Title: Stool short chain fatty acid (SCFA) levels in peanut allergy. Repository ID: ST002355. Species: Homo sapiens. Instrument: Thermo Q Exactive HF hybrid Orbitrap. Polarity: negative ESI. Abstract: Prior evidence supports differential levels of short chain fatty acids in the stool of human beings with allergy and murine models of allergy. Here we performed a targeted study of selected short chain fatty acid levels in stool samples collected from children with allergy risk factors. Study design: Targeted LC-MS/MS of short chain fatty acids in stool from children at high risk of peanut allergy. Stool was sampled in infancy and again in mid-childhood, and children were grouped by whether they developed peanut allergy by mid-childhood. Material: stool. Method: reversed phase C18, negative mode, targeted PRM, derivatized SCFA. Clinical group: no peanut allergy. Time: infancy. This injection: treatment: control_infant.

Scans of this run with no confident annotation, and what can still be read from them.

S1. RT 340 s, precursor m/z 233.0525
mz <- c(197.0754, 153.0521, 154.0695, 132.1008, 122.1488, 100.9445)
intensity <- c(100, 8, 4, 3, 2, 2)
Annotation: Best ion formula, uncertain: C9H14ClN2OS-. This scan alone may not settle the call.
Assigned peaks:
- 197.0754 C9H13N2OS- (HCl lost)

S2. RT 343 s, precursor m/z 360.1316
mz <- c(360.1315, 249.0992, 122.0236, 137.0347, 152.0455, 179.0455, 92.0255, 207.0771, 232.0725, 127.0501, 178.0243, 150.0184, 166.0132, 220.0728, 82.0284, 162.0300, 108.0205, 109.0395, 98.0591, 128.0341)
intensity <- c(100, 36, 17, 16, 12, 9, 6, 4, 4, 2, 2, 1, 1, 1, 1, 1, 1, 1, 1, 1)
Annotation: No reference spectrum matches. No confident formula.

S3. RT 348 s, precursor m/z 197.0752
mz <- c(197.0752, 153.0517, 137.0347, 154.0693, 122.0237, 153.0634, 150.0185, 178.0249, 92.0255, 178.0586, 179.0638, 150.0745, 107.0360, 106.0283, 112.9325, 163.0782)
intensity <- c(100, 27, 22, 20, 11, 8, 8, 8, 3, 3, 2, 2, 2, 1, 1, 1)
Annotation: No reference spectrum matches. No confident formula. Precursor loses HNCO to 154.0693.

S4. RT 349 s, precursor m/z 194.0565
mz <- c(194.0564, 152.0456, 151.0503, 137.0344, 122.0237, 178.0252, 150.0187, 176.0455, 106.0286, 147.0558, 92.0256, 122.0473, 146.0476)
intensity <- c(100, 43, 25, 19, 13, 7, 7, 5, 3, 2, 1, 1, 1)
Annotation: [M-H]- of C8H9N3O3; a weak lead is N'-(4-nitrophenyl)acetohydrazide, CC(=O)NNc1ccc([N+](=O)[O-])cc1 or something close to it.
Assigned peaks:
- 106.0286 C6H4NO- (C2H4N2O2 lost)
- 122.0237 C6H4NO2- (C2H4N2O lost)
- 150.0187 C7H4NO3- (CH4N2 lost)
- 151.0503 C7H7N2O2- (HNCO lost)
- 152.0456 C6H6N3O2- (C2H2O lost)
- 176.0455 C8H6N3O2- (H2O lost)
- 178.0252 C7H4N3O3- (CH4 lost)
- 194.0564 C8H8N3O3- (precursor)
Chance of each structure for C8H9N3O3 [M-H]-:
- N'-(4-nitrophenyl)acetohydrazide, CC(=O)NNc1ccc([N+](=O)[O-])cc1 (0.33)
- other (0.67)

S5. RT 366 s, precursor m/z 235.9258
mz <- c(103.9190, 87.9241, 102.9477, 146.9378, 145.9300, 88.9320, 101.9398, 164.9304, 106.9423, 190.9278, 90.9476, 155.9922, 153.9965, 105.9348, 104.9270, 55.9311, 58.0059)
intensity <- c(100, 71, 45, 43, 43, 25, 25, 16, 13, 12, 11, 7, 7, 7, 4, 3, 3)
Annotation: Reads as inorganic or metal-containing ion.

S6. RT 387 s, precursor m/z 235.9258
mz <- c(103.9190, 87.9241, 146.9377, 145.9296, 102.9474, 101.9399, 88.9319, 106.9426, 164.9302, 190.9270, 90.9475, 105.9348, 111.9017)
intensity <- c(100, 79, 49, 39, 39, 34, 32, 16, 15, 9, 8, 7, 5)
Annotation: Reads as inorganic or metal-containing ion.

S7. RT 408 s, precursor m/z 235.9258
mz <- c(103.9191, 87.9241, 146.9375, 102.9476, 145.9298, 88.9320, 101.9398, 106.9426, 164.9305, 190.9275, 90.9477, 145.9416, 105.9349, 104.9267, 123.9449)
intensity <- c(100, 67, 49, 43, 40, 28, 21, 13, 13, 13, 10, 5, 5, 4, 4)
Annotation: Reads as inorganic or metal-containing ion.

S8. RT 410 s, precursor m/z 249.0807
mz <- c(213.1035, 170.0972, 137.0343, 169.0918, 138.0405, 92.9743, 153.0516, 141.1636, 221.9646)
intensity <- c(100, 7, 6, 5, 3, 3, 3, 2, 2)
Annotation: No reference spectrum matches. No confident formula. Precursor loses HCl to 213.1035.

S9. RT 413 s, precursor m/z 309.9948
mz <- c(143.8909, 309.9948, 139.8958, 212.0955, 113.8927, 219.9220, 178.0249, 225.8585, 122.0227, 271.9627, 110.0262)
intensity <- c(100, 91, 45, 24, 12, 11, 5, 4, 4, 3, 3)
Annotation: Reads as inorganic or metal-containing ion.

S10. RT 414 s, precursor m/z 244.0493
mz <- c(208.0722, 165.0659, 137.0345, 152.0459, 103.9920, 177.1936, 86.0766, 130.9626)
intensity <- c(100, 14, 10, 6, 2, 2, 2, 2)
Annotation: Best ion formula, uncertain: C9H11ClN3O3-.
Assigned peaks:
- 152.0459 C6H6N3O2- (C3H5ClO lost)
- 165.0659 C8H9N2O2- (CH2ClNO lost)
- 208.0722 C9H10N3O3- (HCl lost)
Chance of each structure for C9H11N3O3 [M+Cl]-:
- N'-(4-nitrophenyl)propanehydrazide, CCC(=O)NNc1ccc([N+](=O)[O-])cc1 (0.39)
- 2-(ethylamino)-5-nitrobenzamide, CCNc1ccc([N+](=O)[O-])cc1C(N)=O (0.04)
- other (0.57)

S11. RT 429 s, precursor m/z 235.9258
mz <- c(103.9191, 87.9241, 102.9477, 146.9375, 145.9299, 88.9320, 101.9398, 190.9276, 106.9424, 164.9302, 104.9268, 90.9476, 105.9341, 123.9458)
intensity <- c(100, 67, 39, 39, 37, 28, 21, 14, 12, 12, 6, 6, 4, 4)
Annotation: Reads as inorganic or metal-containing ion.

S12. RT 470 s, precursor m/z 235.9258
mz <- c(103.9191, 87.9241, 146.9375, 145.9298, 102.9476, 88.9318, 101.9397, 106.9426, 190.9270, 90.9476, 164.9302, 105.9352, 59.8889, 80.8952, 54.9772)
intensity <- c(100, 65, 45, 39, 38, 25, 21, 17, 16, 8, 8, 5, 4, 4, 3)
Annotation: Reads as inorganic or metal-containing ion.

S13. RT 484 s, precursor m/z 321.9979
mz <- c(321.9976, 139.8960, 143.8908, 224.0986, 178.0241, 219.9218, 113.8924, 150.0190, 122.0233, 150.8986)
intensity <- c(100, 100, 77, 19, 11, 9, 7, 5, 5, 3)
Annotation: Reads as inorganic or metal-containing ion.

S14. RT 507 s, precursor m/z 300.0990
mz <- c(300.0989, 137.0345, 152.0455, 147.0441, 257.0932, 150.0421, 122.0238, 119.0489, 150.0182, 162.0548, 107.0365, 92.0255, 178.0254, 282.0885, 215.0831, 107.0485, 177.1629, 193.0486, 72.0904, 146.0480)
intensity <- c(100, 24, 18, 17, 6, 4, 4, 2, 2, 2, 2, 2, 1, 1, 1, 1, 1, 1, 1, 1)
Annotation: Best ion formula, uncertain: C15H14N3O4-.
Assigned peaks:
- 92.0255 C4H2N3-
- 119.0489 C8H7O-
- 122.0238 C6H4NO2-
- 147.0441 C9H7O2-
- 150.0182 C7H4NO3-
- 150.0421 C7H6N2O2-•
- 152.0455 C6H6N3O2-
- 162.0548 C9H8NO2-
- 178.0254 C7H4N3O3-
- 300.0989 C15H14N3O4- (precursor)

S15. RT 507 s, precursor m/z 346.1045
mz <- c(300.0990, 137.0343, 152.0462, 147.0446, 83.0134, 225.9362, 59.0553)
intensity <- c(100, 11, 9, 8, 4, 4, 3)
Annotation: Best ion formula, uncertain: C16H16N3O6-. This scan alone may not settle the call.

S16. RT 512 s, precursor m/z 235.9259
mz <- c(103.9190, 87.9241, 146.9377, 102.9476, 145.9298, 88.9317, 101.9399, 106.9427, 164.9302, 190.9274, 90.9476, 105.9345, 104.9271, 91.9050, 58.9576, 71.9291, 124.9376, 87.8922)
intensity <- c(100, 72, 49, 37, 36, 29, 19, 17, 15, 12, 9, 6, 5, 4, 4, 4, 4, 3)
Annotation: Reads as inorganic or metal-containing ion.

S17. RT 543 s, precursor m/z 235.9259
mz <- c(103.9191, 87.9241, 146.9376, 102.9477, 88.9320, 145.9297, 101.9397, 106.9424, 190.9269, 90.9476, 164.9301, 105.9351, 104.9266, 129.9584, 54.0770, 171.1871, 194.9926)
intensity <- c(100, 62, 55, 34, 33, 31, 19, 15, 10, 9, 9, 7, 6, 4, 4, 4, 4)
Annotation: Reads as inorganic or metal-containing ion.

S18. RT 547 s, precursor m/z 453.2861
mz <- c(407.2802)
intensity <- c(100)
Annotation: Composition C25H41O7-; not identified further.

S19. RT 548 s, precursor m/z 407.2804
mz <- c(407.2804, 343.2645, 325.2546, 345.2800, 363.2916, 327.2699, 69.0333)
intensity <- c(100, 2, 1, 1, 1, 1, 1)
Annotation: Composition C24H39O5-; not identified further. This ion alone may not settle the call.
